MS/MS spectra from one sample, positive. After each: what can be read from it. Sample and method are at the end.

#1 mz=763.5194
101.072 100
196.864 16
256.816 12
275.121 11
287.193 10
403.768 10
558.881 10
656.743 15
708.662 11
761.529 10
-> Tentative composition C42H77NaO8P+. Another ion of the same compound would help confirm this. tR 383 s.

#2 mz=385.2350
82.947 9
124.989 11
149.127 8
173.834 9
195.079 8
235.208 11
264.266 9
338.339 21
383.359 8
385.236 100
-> Tentative composition C22H34NaO4+. This scan alone may not settle the call. tR 337 s.

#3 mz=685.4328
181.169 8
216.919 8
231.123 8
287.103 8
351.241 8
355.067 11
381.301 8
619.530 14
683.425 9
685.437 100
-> The ion is C42H63NaO4P+. Another ion of the same compound would help confirm this. tR 377 s.

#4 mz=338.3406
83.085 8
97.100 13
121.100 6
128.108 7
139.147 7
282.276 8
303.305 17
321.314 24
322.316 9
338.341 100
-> A weak lead: FA 22:1 amide, C22H43NO, [M+H]+. tR 355 s.
Peaks:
  m/z 83.085 C6H11+
  m/z 97.100 C7H13+
  m/z 121.100 C9H13+
  m/z 128.108 C7H14NO+
  m/z 139.147 C10H19+ (loss of C12H25NO)
  m/z 282.276 C18H36NO+ (loss of C4H8)
  m/z 303.305 C22H39+ (loss of H2O + NH3)
  m/z 321.314 C22H41O+ (loss of NH3)
  m/z 338.341 C22H44NO+ precursor

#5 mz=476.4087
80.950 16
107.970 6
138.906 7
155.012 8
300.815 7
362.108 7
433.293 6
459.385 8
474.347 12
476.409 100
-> The ion is C28H55NNaO3+. Another ion of the same compound would help confirm this. tR 353 s.

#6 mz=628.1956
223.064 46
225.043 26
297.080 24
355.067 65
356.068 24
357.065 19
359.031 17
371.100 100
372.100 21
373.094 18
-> Likely siloxane background ion. tR 345 s.

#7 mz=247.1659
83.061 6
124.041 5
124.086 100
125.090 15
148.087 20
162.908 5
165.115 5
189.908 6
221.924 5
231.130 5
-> Tentative composition C12H19N6+. This scan alone may not settle the call. tR 359 s.
Peaks:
  m/z 83.061 C4H7N2+ (loss of C8H12N4)
  m/z 124.086 C6H10N3+ (loss of C6H9N3)
  m/z 148.087 C8H10N3+ (loss of C4H9N3)
  m/z 165.115 C8H13N4+ (loss of C4H6N2)

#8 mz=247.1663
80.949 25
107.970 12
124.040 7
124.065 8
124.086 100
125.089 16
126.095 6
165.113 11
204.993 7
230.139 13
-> Tentative composition C12H19N6+. This scan alone may not settle the call. tR 403 s.
Peaks:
  m/z 124.086 C6H10N3+ (loss of C6H9N3)
  m/z 165.113 C8H13N4+ (loss of C4H6N2)
  m/z 230.139 C12H16N5+ (loss of NH3)

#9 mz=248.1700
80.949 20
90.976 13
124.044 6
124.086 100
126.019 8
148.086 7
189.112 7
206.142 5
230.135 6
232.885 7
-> Tentative composition C12H19N6+. The selected precursor is its M+1 isotope peak. tR 390 s.

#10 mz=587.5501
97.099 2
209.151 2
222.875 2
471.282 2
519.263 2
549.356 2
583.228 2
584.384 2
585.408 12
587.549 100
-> The ion is C36H72N2NaO2+. Another ion of the same compound would help confirm this. tR 328 s.

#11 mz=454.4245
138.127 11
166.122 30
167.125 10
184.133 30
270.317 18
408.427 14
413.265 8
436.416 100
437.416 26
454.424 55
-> Tentatively 10-(octadecylamino)-10-oxodecanoic acid, CCCCCCCCCCCCCCCCCCNC(=O)CCCCCCCCC(=O)O or a related isomer (C28H55NO3, [M+H]+). Class: Fatty Acyls. tR 354 s.
Chance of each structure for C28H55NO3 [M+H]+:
  63% 10-(octadecylamino)-10-oxodecanoic acid, CCCCCCCCCCCCCCCCCCNC(=O)CCCCCCCCC(=O)O
  37% something else
Peaks:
  m/z 138.127 C9H16N+
  m/z 166.122 C10H16NO+
  m/z 184.133 C10H18NO2+
  m/z 270.317 C18H40N+ (loss of C10H16O3)
  m/z 436.416 C28H54NO2+ (loss of H2O)
  m/z 454.424 C28H56NO3+ precursor

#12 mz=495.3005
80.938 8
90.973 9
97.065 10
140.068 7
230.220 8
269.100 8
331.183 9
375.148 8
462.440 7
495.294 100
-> The ion is C29H45NaO3P+. Another ion of the same compound would help confirm this. tR 356 s.

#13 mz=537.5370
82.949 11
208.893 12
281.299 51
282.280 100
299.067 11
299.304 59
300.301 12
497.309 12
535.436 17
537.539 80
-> Tentative composition C34H69N2O2+. tR 360 s.
Chance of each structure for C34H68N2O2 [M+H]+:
  39% N-[2-(hexadecanoylamino)ethyl]hexadecanamide, CCCCCCCCCCCCCCCC(=O)NCCNC(=O)CCCCCCCCCCCCCCC
  3% 2-hexyl-N-[2-(2-hexyldecanoylamino)ethyl]decanamide, CCCCCCCCC(CCCCCC)C(=O)NCCNC(=O)C(CCCCCC)CCCCCCCC
  58% something else
Peaks:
  m/z 282.280 C18H36NO+
  m/z 299.304 C18H39N2O+
  m/z 537.539 C34H69N2O2+ precursor

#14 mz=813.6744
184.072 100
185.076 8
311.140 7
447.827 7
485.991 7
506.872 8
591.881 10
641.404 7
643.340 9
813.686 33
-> A weak lead: SM 42:3;O2, C47H91N2O6P, [M+H]+. The selected precursor is its M+2 isotope peak. tR 349 s.

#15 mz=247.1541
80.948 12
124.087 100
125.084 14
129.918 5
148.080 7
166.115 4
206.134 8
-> Candidate ion formulas, none certain: C12H23O5+, score 0.11. tR 402 s.

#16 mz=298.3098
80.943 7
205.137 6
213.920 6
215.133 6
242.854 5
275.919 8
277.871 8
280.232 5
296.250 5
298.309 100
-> Tentative composition C19H40NO+. tR 340 s.

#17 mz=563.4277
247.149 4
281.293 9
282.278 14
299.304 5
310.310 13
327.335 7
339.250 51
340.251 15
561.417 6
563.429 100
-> Tentative composition C32H60NaO6+. This scan alone may not settle the call. tR 329 s.

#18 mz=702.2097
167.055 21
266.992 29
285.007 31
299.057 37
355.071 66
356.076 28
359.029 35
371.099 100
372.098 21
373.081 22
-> Likely siloxane background ion. This scan alone may not settle the call. tR 363 s.

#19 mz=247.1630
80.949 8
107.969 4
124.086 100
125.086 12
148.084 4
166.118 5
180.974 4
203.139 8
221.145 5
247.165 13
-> Tentative composition C11H23N2O4+. This scan alone may not settle the call. Some main peaks are unassigned, so the spectrum may be mixed. tR 338 s.

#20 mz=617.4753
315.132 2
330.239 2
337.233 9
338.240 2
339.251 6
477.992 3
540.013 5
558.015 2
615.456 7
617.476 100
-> Tentative composition C36H66NaO6+. This scan alone may not settle the call. tR 347 s.

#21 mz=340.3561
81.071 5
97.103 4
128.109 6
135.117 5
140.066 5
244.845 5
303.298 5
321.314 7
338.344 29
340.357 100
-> Tentative composition C22H46NO+. This scan alone may not settle the call. tR 381 s.

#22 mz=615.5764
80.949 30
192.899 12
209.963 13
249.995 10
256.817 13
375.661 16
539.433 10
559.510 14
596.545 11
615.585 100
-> Tentative composition C38H76N2NaO2+. Another ion of the same compound would help confirm this. Some main peaks are unassigned, so the spectrum may be mixed. tR 374 s.

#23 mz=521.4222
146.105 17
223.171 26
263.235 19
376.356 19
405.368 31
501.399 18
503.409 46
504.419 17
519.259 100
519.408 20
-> Tentative composition C32H57O5+. This scan alone may not settle the call. Some main peaks are unassigned, so the spectrum may be mixed. tR 326 s.

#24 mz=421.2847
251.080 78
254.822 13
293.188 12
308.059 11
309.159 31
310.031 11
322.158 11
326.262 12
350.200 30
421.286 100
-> Tentative composition C27H37N2O2+. tR 374 s.
Chance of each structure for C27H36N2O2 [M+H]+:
  14% CCCCC(CC)CNc1ccc(NCCC(C)C)c2c1C(=O)c1ccccc1C2=O
  8% 1-(2-ethylhexylamino)-4-(pentylamino)anthracene-9,10-dione, CCCCCNc1ccc(NCC(CC)CCCC)c2c1C(=O)c1ccccc1C2=O
  78% something else
Peaks:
  m/z 251.080 C15H11N2O2+ (loss of C12H26)
  m/z 293.188 C21H25O+ (loss of C6H12N2O)
  m/z 309.159 C19H21N2O2+ (loss of C8H16)
  m/z 421.286 C27H37N2O2+ precursor

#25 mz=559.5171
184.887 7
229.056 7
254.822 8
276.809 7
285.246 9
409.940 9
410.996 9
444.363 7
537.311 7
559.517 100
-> Tentative composition C34H68N2NaO2+. Another ion of the same compound would help confirm this. tR 360 s.

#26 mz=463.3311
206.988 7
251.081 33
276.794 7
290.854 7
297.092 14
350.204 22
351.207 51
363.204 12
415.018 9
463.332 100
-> Tentative composition C30H43N2O2+. tR 407 s.

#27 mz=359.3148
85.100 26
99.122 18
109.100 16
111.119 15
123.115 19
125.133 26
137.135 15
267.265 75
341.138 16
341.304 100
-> C21H43O4+; most likely C21H42O4 as [M+H]+. No structure assigned. tR 333 s.
Peaks:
  m/z 85.100 C6H13+
  m/z 109.100 C8H13+
  m/z 125.133 C9H17+
  m/z 267.265 C18H35O+ (loss of C3H8O3)
  m/z 341.304 C21H41O3+ (loss of H2O)

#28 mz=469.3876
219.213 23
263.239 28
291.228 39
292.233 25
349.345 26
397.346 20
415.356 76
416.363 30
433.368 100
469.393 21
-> Tentative composition C28H53O5+. tR 325 s.
Peaks:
  m/z 219.213 C16H27+
  m/z 263.239 C18H31O+
  m/z 349.345 C24H45O+ (loss of C4H8O4)
  m/z 397.346 C28H45O+ (loss of H8O4)
  m/z 415.356 C28H47O2+ (loss of 3 H2O)
  m/z 433.368 C28H49O3+ (loss of 2 H2O)
  m/z 469.393 C28H53O5+ precursor

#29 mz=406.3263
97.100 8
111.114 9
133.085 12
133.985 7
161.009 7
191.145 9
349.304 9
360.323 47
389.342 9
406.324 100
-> Tentative composition C23H45NNaO3+. Another ion of the same compound would help confirm this. tR 330 s.
Peaks:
  m/z 97.100 C7H13+
  m/z 191.145 C13H19O+
  m/z 349.304 C21H42NaO2+ (loss of C2H3NO)
  m/z 360.323 C22H43NNaO+ (loss of CH2O2)

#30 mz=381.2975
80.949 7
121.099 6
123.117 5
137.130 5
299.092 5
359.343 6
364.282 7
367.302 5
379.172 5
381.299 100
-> The ion is C21H42NaO4+. Another ion of the same compound would help confirm this. tR 335 s.

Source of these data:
Sample origin: Homo sapiens
Instrument: maXis
Preparation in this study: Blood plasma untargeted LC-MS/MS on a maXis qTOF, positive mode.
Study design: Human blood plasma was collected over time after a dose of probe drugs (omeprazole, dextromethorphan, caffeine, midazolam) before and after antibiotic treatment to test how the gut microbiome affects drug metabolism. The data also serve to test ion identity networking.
Sample metadata: treatment: probe drugs (omeprazole, dextromethorphan, caffeine, midazolam); method: LC-MS/MS positive mode maXis; clinical group: before antibiotics; material: blood plasma; time: 240 min after dosing
Title: INN - Drug Metabolism Blood
